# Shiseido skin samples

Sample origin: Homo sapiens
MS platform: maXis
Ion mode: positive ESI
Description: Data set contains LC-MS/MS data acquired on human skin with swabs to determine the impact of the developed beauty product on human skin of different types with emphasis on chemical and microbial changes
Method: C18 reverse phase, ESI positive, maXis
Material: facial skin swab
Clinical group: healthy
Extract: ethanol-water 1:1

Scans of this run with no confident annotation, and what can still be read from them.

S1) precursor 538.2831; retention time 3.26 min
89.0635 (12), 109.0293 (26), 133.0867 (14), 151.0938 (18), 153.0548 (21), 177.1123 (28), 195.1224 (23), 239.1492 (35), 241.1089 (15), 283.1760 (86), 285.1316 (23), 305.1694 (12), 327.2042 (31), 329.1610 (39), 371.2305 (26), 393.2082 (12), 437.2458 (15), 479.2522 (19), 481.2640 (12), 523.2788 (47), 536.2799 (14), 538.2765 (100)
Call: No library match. Formula candidates: C24H44NO12+ (score 0.18, explains 88%).

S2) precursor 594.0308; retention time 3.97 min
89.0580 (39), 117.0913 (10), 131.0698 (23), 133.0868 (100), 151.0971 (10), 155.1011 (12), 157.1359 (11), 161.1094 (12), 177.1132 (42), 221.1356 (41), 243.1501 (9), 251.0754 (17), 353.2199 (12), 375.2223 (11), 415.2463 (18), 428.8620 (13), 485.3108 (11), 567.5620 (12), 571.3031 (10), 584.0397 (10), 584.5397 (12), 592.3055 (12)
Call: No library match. Formula: undetermined. Fragments with one fitting formula: 89.0580 C4H9O2+.

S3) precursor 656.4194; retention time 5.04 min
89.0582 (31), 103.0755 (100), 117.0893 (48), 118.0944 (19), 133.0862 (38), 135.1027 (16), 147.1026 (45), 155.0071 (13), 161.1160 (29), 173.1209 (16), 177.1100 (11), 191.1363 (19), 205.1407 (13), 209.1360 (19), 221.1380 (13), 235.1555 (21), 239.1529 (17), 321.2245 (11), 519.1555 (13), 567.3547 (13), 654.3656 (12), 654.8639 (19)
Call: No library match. Formula: undetermined. Fragments with one fitting formula: 89.0582 C4H9O2+.

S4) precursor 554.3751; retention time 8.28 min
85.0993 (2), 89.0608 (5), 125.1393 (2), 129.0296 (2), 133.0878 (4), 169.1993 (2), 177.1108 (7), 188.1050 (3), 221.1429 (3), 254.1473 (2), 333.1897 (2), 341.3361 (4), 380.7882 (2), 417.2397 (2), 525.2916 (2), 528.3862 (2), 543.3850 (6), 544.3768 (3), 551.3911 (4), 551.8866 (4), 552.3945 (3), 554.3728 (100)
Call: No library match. Formula: undetermined. Fragments with one fitting formula: 89.0608 C4H9O2+.

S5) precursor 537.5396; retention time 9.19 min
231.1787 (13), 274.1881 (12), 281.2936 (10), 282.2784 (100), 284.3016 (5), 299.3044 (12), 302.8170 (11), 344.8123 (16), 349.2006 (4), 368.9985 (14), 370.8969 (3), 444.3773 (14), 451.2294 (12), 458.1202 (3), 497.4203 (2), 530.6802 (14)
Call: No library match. Formula candidates: C34H69N2O2+ (score 0.10, explains 30%).

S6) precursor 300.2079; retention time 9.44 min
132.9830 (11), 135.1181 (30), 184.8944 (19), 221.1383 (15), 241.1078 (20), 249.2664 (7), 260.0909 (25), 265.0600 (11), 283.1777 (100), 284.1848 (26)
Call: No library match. Formula candidates: C18H26N3O+ (score 0.62, explains 32%). If right, neutral C18H25N3O, [M+H]+. If C18H26N3O+: peaks explained: 283.1777 C18H23N2O+, 135.1181 C10H15+.
